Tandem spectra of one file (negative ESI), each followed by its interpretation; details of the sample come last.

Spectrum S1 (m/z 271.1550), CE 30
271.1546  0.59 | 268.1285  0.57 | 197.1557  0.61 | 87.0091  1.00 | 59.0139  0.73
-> Tentative composition C14H23O5-. (p = 0.90) The spectrum may be mixed. It comes off at 0.1 min.

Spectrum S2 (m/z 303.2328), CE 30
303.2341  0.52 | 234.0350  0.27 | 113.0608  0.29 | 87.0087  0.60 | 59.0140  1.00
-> Tentative composition C20H31O2-. (p = 0.68) The spectrum may be mixed. It comes off at 0.1 min.

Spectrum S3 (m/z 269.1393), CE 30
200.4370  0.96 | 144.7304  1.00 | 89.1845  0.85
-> Ion formula C14H21O5-; adduct and structure open. This scan alone may not settle the call. The spectrum may be mixed. It comes off at 0.1 min.

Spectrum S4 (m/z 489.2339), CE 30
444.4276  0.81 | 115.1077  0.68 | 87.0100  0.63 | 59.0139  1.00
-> Tentative composition C23H37O11-. This ion alone may not settle the call. The spectrum may be mixed. It comes off at 0.1 min.

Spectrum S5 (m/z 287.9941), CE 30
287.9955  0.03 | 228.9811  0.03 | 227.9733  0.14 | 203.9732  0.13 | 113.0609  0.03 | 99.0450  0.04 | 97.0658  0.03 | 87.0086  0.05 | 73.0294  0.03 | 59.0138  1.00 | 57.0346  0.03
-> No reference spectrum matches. Candidate ion formulas, none certain: C8H8N3O5P2-, score 0.16; C10H8Cl2N3O3-, score 0.09. Precursor loses C2H4O2 to 227.9733. It comes off at 0.1 min.

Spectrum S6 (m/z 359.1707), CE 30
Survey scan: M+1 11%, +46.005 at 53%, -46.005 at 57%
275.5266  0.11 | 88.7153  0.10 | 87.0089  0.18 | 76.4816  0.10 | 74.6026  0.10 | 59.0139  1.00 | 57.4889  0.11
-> Ion formula C17H27O8-; adduct and structure open. (p = 0.97). It comes off at 0.1 min.

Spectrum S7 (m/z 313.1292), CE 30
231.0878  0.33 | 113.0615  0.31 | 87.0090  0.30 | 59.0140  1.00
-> Tentative composition C15H21O7-. (p = 0.64) The spectrum may be mixed. It comes off at 0.2 min.

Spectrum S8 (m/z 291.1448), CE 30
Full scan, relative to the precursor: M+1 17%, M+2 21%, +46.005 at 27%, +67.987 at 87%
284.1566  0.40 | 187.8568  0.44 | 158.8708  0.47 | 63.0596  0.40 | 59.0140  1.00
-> Tentative composition C13H23O7-. This ion alone may not settle the call. Much of the strong signal is not assigned to this ion. It comes off at 0.1 min.

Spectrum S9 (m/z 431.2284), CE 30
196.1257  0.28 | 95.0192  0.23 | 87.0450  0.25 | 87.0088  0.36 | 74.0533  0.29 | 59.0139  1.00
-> Ion formula C21H35O9-; adduct and structure open. This scan alone may not settle the call. (p = 0.96) The spectrum may be mixed. It comes off at 0.2 min.

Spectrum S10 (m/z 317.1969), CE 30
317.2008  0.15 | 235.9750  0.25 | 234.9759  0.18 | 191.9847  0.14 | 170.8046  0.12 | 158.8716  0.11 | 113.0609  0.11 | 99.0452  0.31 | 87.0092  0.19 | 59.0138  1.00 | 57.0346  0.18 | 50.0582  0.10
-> Fragments: 99.0452 C5H7O2-, 87.0092 C3H3O3-, 59.0138 C2H3O2-. Tentative composition C16H29O6-. (p = 0.61) The spectrum may be mixed. It comes off at 0.1 min.

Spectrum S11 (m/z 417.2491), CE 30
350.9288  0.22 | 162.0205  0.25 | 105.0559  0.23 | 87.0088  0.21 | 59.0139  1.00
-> Tentative composition C21H37O8-. (p = 0.64) The spectrum may be mixed. It comes off at 0.1 min.

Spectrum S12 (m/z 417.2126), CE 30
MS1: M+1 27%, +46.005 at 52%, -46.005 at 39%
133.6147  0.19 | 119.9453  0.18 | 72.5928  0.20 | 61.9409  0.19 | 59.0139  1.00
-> Ion formula C20H33O9-; adduct and structure open. This scan alone may not settle the call. (p = 0.96). It comes off at 0.1 min.

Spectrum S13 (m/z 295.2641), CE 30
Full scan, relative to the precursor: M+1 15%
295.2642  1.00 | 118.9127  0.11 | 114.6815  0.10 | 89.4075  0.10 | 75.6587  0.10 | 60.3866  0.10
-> Tentative composition C19H35O2-. This scan alone may not settle the call. It comes off at 0.1 min.

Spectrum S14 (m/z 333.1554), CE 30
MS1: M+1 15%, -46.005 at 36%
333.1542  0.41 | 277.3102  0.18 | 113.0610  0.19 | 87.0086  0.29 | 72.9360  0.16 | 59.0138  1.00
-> Tentative composition C15H25O8-. (p = 0.89). It comes off at 0.1 min.

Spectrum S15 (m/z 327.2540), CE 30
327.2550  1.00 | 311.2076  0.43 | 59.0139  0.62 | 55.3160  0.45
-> Tentative composition C19H35O4-. This scan alone may not settle the call. The spectrum may be mixed. It comes off at 0.1 min.

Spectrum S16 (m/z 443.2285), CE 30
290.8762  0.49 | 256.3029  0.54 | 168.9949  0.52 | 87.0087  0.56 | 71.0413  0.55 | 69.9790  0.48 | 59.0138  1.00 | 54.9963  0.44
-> Tentative composition C22H35O9-. This ion alone may not settle the call. Much of the strong signal is not assigned to this ion. The spectrum may be mixed. It comes off at 0.1 min.

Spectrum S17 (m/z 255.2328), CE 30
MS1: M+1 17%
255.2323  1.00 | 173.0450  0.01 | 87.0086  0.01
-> Tentative composition C16H31O2-. This scan alone may not settle the call. It comes off at 0.1 min.

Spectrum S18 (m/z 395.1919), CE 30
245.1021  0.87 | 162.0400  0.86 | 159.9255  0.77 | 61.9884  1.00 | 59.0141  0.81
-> Tentative composition C17H31O10-. This ion alone may not settle the call. Much of the strong signal is not assigned to this ion. The spectrum may be mixed. It comes off at 0.1 min.

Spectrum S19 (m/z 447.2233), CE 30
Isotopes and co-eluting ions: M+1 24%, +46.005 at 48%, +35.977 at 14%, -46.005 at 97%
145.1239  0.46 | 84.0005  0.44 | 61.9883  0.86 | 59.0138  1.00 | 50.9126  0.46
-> Tentative composition C21H35O10-. This scan alone may not settle the call. Much of the strong signal is not assigned to this ion. It comes off at 0.2 min.

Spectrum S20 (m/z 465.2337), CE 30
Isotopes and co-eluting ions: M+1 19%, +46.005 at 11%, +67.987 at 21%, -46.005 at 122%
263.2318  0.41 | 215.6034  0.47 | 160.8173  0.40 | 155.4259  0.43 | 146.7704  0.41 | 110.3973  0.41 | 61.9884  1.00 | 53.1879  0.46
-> Tentative composition C21H37O11-. This ion alone may not settle the call. Much of the strong signal is not assigned to this ion. It comes off at 0.1 min.

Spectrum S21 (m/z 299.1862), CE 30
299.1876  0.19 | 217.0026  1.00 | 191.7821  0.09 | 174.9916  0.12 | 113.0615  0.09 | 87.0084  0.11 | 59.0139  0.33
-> Tentative composition C16H27O5-. This ion alone may not settle the call. Much of the strong signal is not assigned to this ion. The spectrum may be mixed. It comes off at 0.1 min.

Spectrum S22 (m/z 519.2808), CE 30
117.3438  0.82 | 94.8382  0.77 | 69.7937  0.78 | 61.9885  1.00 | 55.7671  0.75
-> Tentative composition C25H43O11-. This scan alone may not settle the call. Much of the strong signal is not assigned to this ion. The spectrum may be mixed. It comes off at 0.1 min.

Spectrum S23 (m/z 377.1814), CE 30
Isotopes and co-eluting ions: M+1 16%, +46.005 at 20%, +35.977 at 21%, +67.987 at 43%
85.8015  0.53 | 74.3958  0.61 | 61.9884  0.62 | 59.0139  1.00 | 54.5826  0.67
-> Tentative composition C17H29O9-. This scan alone may not settle the call. Much of the strong signal is not assigned to this ion. It comes off at 0.1 min.

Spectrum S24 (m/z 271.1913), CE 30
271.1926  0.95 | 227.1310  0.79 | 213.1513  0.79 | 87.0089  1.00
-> Tentative composition C15H27O4-. The spectrum may be mixed. It comes off at 0.1 min.

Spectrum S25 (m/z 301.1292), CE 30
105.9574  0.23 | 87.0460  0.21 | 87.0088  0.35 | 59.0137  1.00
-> Tentative composition C14H21O7-. (p = 0.88) The spectrum may be mixed. It comes off at 0.1 min.

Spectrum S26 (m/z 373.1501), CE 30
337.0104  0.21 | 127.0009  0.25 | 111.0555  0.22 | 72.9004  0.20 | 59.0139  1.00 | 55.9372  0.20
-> Tentative composition C17H25O9-. This scan alone may not settle the call. Much of the strong signal is not assigned to this ion. The spectrum may be mixed. It comes off at 0.1 min.

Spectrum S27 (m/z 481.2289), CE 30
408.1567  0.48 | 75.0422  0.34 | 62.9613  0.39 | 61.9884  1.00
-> Tentative composition C21H37O12-. This ion alone may not settle the call. Much of the strong signal is not assigned to this ion. The spectrum may be mixed. It comes off at 0.1 min.

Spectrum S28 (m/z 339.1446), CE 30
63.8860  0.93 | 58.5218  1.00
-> Tentative composition C17H23O7-. This ion alone may not settle the call. The spectrum may be mixed. It comes off at 0.1 min.

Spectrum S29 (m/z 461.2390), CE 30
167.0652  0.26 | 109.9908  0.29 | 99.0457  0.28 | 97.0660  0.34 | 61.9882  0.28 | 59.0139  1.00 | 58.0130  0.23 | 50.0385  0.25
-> Tentative composition C22H37O10-. This scan alone may not settle the call. (p = 0.77) The spectrum may be mixed. It comes off at 0.2 min.

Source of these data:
Source: Caenorhabditis elegans
Mass spectrometer: Thermo Orbitrap ID-X Tribrid
Preparation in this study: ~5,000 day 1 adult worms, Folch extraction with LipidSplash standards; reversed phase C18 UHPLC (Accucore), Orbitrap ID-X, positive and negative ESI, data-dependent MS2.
Material: whole worms (day 1 adults)
Method: negative mode lipidomics, C18
Medium: NGM plates with OP50, 51 mM NaCl
Time: day 1 adult
Genotype: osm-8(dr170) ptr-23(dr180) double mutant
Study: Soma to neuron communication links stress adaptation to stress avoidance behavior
